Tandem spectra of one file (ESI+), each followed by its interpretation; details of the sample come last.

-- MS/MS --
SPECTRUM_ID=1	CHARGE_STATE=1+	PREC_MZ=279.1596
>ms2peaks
57.0704	130 = C4H9+
69.0703	33
71.0859	44 = C5H11+
80.9480	93
81.0701	44 = C6H9+
83.0857	42 = C6H11+
90.9766	46
95.0856	54 = C7H11+
97.0649	128 = C6H9O+
101.0598	48 = C5H9O2+
109.0652	58 = C7H9O+
109.1013	39
115.0754	125 = C6H11O2+
123.0807	41 = C8H11O+
125.0598	65 = C7H9O2+
149.0235	999 = C8H5O3+
150.0269	64
165.0913	34
167.0343	30
184.8889	72
-> Tentatively Dibutyl phthalate, CCCCOC(=O)c1ccccc1C(=O)OCCCC or a related isomer (C16H22O4, [M+H]+). Estimated probability 0.50. Elutes at 378 s.
Chance of each structure for C16H22O4 [M+H]+: Dibutyl phthalate, CCCCOC(=O)c1ccccc1C(=O)OCCCC: 0.50; Diisobutyl phthalate, CC(C)COC(=O)c1ccccc1C(=O)OCC(C)C: 0.09; MEHP, CCCCC(CC)COC(=O)c1ccccc1C(=O)O: 0.06; other: 0.35

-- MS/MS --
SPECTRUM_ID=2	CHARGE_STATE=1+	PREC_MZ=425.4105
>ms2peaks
57.0704	251 = C4H9+
60.0449	112 = C2H6NO+
69.0703	286 = C5H9+
71.0859	235 = C5H11+
74.0967	128 = C4H12N+
81.0702	72 = C6H9+
89.0599	227
90.9768	99
95.0856	177 = C7H11+
109.1012	183 = C8H13+
111.1167	119 = C8H15+
123.0804	69 = C8H11O+
123.1168	83 = C9H15+
133.0860	149
137.1327	72 = C10H17+
149.0236	696
150.0270	258
167.0338	105
169.1698	130 = C10H21N2+
170.1544	357 = C10H20NO+
187.1807	99 = C10H23N2O+
197.2019	89 = C12H25N2+
198.1853	298 = C12H24NO+
215.2121	85 = C12H27N2O+
225.2326	295 = C14H29N2+
226.2169	999 = C14H28NO+
227.2201	165
239.1489	83
243.2432	182 = C14H31N2O+
254.2479	157 = C16H32NO+
281.2955	88 = C18H37N2+
282.2796	212 = C18H36NO+
324.3264	173 = C21H42NO+
382.4049	150 = C25H52NO+ (HNCO lost)
383.4083	59
425.4095	97 = C26H53N2O2+ (precursor)
-> Best ion formula, uncertain: C26H53N2O2+. Estimated probability 0.54. Elutes at 368 s.
Chance of each structure for C26H52N2O2 [M+H]+: N-[2-(dodecanoylamino)ethyl]dodecanamide, CCCCCCCCCCCC(=O)NCCNC(=O)CCCCCCCCCCC: 0.29; 14-(dodecanoylamino)tetradecanamide, CCCCCCCCCCCC(=O)NCCCCCCCCCCCCCC(N)=O: 0.08; other: 0.63

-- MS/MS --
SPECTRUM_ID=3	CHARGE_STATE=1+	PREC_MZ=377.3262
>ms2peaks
57.0704	125 = C4H9+
69.0702	41 = C5H9+
71.0859	35
85.0651	92 = C5H9O+
85.1013	32
87.0442	39
89.0598	999
90.0631	42
95.0855	40 = C7H11+
97.0649	69 = C6H9O+
99.0441	40 = C5H7O2+
107.0704	62 = C4H11O3+
109.1013	40
113.0962	61 = C7H13O+
123.0805	31
129.0184	33
133.0860	429
134.0893	40
149.0237	88
151.0968	96 = C6H15O4+
177.1125	75
195.1228	629 = C8H19O5+
196.1267	79
377.3246	44 = C21H45O5+ (precursor)
-> Tentatively 2-[2-[2-(2-tridecoxyethoxy)ethoxy]ethoxy]ethanol, CCCCCCCCCCCCCOCCOCCOCCOCCO or a related isomer (C21H44O5, [M+H]+). Estimated probability 0.58. Elutes at 365 s.
Chance of each structure for C21H44O5 [M+H]+: 2-[2-[2-(2-tridecoxyethoxy)ethoxy]ethoxy]ethanol, CCCCCCCCCCCCCOCCOCCOCCOCCO: 0.58; other: 0.42

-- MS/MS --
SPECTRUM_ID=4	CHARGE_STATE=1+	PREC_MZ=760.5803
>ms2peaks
57.0340	56 = C3H5O+
59.0497	205 = C3H7O+
69.0703	47 = C5H9+
73.0287	72 = C3H5O2+
87.0442	300 = C4H7O2+
89.0598	999 = C4H9O2+
101.0598	118 = C5H9O2+
103.0754	39
109.1013	45 = C8H13+
111.1168	46 = C8H15+
115.0755	36
117.0911	38
131.0703	31
133.0860	496 = C6H13O3+
134.0895	35
173.1325	267 = C13H17+
177.1123	53 = C8H17O4+
178.1091	33
184.0736	82
185.1332	35
207.9666	30
257.2266	46 = C19H29+
398.1667	33
402.3820	30
726.5571	35
-> Tentatively CCCCCCCCCCCCCCOCCOCCOCCOCCOCCOCCOCCOCCOCCOCCOCCOCCO or a related isomer (C38H78O13, [M+NH4]+). Likely class: Organooxygen compounds. Estimated probability 0.59. Elutes at 372 s.
Chance of each structure for C38H78O13 [M+NH4]+: CCCCCCCCCCCCCCOCCOCCOCCOCCOCCOCCOCCOCCOCCOCCOCCOCCO: 0.59; other: 0.41

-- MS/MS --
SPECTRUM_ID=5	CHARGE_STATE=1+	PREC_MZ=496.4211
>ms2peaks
57.0704	73 = C4H9+
59.0495	38
69.0703	62 = C5H9+
71.0859	80 = C5H11+
73.0286	37
81.0701	39
83.0856	31
85.0648	44 = C5H9O+
87.0442	73 = C4H7O2+
89.0599	999
90.0632	37
93.0699	31
95.0855	31
97.0649	31
97.1012	40 = C7H13+
101.0597	39
103.0391	44 = C4H7O3+
109.1012	60 = C8H13+
121.1013	51 = C9H13+
123.0805	79 = C8H11O+
123.1169	71 = C9H15+
133.0860	597
134.0894	49
135.1169	32
149.0237	31
164.8952	32
177.0133	32
177.1122	127
221.1399	32
239.1493	47 = C10H23O6+
283.1751	420 = C12H27O7+
284.1792	32
381.3300	38
-> Best ion formula, uncertain: C26H58NO7+. Estimated probability 0.67. Elutes at 356 s.
Chance of each structure for C26H54O7 [M+NH4]+: 3,6,9,12,15,18-Hexaoxadotriacontan-1-ol, CCCCCCCCCCCCCCOCCOCCOCCOCCOCCOCCO: 0.41; other: 0.59

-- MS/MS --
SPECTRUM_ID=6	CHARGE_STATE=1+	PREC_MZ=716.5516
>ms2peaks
59.0496	129 = C3H7O+
73.0287	43 = C3H5O2+
73.0650	32
87.0442	165 = C4H7O2+
89.0598	999 = C4H9O2+
90.0632	50
95.0856	34
97.0649	32
101.0597	64 = C5H9O2+
133.0860	533 = C6H13O3+
173.1326	424 = C13H17+
177.1122	99 = C8H17O4+
185.1326	39
241.1952	72 = C18H25+
255.2110	89 = C19H27+
401.2683	37
-> Likely formula C36H74O12 ([M+NH4]+, ion C36H78NO12+). Estimated probability 0.75. Elutes at 375 s.

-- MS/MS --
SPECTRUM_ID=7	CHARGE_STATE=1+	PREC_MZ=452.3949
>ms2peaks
57.0704	93 = C4H9+
69.0703	44 = C5H9+
71.0859	135 = C5H11+
83.0860	37
85.1012	45 = C6H13+
89.0598	999
95.0857	96 = C7H11+
97.0650	47 = C6H9O+
97.1011	31
99.0442	36
109.1011	74 = C8H13+
123.0805	49 = C8H11O+
123.1169	62 = C9H15+
133.0860	561
134.0892	41
141.0909	40
149.0234	279
151.0966	59 = C6H15O4+
170.1543	93 = C10H20NO+
177.1121	61
195.1231	51 = C8H19O5+
198.1850	34
225.2329	32
226.2170	127 = C14H28NO+
239.1490	484 = C10H23O6+
240.1523	43
254.2484	141
282.2799	39
385.1801	33
399.4559	30
-> Likely formula C24H50O6 ([M+NH4]+, ion C24H54NO6+). Estimated probability 0.88. Elutes at 354 s.
Chance of each structure for C24H50O6 [M+NH4]+: CCCCCCCCCCCCCCOCCOCCOCCOCCOCCO: 0.30; CCCCCCCCCCCCC(C)OCCOCCOCCOCCOCCO (in silico): 0.06; CCCCCCCCCCCC(CC)OCCOCCOCCOCCOCCO (in silico): 0.03; other: 0.61

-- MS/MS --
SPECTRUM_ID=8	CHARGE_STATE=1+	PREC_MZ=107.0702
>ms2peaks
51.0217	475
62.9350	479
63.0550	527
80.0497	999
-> Best ion formula, uncertain: C4H11O3+. Some main peaks are unassigned, so the spectrum may be mixed. Elutes at 369 s.

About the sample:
Mass spectrometer: Q Exactive
Sample: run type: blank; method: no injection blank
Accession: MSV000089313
